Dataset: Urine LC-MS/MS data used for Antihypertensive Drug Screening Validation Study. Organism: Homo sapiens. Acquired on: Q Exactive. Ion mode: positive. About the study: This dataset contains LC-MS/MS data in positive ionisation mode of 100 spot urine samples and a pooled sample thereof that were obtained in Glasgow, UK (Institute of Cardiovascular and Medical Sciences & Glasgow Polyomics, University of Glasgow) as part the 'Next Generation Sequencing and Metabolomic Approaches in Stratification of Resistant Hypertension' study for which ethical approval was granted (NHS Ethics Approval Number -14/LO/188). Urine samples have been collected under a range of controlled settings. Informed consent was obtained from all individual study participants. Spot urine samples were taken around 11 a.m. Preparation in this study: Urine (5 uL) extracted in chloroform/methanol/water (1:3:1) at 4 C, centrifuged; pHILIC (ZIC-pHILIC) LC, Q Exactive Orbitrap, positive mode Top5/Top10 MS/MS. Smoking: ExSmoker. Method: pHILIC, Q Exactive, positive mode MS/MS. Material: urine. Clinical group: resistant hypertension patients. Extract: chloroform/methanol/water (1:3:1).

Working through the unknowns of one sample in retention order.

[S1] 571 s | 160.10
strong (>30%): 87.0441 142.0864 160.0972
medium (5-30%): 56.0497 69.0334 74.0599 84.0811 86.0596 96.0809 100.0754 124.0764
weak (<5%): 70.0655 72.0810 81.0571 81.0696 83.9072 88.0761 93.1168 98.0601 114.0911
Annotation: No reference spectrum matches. Formula: undetermined.

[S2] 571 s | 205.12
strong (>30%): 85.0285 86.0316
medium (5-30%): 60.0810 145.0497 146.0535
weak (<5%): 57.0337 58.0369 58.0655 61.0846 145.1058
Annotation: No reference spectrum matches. Formula: undetermined. Small ions: 145.0497 C6H9O4+, 85.0285 C4H5O2+, 60.0810 C3H10N+. Commonly read as 85.0285 (the acylcarnitine marker), though other structures fit.

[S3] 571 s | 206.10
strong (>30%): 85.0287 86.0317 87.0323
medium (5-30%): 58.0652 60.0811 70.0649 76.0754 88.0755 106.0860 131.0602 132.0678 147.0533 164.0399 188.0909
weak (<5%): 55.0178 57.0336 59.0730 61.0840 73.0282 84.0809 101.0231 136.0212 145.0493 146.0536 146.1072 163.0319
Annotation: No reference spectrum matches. Formula: undetermined. Small ions: 106.0860 C4H12NO2+, 76.0754 C3H10NO+, 70.0649 C4H8N+, 60.0811 C3H10N+.

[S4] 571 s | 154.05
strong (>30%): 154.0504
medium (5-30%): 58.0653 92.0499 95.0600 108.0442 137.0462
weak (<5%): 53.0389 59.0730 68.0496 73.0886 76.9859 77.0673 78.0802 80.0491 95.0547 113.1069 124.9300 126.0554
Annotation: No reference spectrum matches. Formula: undetermined. Small ions: 137.0462 C5H5N4O+, 126.0554 C6H8NO2+, 108.0442 C6H6NO+, 92.0499 C6H6N+, 80.0491 C5H6N+, 53.0389 C4H5+.

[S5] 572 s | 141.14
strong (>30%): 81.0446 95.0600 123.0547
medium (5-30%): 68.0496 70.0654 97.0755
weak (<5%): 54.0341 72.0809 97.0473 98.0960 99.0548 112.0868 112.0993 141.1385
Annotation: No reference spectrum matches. Formula: undetermined. Small ions: 70.0654 C4H8N+, 68.0496 C4H6N+.

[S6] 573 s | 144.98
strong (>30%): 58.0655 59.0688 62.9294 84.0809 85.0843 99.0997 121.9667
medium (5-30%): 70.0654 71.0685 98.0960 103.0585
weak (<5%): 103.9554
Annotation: Likely inorganic or metal-containing ion. A better scan would help confirm this. Estimated probability 0.77.

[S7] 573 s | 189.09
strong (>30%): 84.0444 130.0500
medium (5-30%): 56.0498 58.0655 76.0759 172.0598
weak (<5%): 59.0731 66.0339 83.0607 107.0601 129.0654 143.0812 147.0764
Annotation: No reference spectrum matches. Formula: undetermined. Small ions: 58.0655 C3H8N+, 56.0498 C3H6N+.

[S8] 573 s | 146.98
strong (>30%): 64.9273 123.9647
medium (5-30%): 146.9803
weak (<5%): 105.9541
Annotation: Likely inorganic or metal-containing ion. Estimated probability 0.80.

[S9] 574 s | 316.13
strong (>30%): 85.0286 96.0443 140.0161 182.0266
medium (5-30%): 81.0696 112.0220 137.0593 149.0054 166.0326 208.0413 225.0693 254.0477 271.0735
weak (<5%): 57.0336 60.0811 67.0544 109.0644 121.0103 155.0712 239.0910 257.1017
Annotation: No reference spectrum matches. Formula: undetermined. Small ions: 96.0443 C5H6NO+, 85.0286 C4H5O2+, 81.0696 C6H9+. Commonly read as 85.0286 (the acylcarnitine marker), though other structures fit.

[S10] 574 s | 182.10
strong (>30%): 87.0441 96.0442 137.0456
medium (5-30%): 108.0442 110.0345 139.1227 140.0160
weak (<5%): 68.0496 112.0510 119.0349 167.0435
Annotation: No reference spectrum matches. Formula: undetermined.

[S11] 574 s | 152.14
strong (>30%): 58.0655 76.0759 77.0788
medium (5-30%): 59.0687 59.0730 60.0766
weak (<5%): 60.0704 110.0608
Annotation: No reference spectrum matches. Formula: undetermined. Small ions: 76.0759 C3H10NO+, 58.0655 C3H8N+.

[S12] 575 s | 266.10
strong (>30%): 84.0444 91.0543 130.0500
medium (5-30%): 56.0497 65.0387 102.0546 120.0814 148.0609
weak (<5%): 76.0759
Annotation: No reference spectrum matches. Formula: undetermined. Small ions: 148.0609 C5H10NO4+, 130.0500 C5H8NO3+, 102.0546 C4H8NO2+, 91.0543 C7H7+, 84.0444 C4H6NO+, 65.0387 C5H5+, 56.0497 C3H6N+. Commonly read as 91.0543 (benzyl or tropylium), 84.0444 (glutamate or glutamine fragment), though other structures fit.

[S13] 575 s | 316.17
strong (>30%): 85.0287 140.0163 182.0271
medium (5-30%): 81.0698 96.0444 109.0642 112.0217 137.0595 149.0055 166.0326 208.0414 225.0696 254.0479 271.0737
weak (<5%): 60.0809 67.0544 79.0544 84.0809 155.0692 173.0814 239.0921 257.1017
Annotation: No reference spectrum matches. Formula: undetermined. Small ions: 96.0444 C5H6NO+, 85.0287 C4H5O2+, 81.0698 C6H9+. Commonly read as 85.0287 (the acylcarnitine marker), though other structures fit.

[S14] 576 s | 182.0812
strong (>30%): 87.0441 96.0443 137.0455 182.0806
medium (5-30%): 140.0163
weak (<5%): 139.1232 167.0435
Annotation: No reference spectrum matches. Formula: undetermined. Small ions: 137.0455 C5H5N4O+, 96.0443 C5H6NO+, 87.0441 C4H7O2+.

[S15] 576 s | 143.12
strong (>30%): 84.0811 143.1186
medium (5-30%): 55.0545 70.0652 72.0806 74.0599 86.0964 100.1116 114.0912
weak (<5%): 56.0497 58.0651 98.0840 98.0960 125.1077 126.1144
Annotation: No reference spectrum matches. Formula: undetermined. Small ions: 125.1077 C7H13N2+, 84.0811 C5H10N+, 55.0545 C4H7+. Commonly read as 84.0811 (lysine or pipecolate immonium), though other structures fit.

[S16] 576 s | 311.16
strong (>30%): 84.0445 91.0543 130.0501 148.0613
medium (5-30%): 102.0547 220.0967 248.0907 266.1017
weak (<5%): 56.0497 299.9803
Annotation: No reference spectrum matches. Formula: undetermined. Small ions: 148.0613 C6H6N5+, 130.0501 C5H8NO3+, 102.0547 C4H8NO2+, 91.0543 C7H7+, 84.0445 C4H6NO+. Commonly read as 91.0543 (benzyl or tropylium), 84.0445 (glutamate or glutamine fragment), though other structures fit.

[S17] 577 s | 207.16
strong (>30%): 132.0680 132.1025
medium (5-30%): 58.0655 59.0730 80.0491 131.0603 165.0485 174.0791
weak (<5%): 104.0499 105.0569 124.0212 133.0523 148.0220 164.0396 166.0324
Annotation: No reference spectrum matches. Formula: undetermined. Small ions: 132.1025 C6H14NO2+, 80.0491 C5H6N+, 58.0655 C3H8N+.

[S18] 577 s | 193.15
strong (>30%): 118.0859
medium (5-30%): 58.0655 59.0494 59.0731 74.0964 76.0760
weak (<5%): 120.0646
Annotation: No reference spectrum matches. Formula: undetermined. Small ions: 74.0964 C4H12N+, 58.0655 C3H8N+.

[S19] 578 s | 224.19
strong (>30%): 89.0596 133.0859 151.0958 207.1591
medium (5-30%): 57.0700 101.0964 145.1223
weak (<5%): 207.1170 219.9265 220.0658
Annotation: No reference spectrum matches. Formula: undetermined.
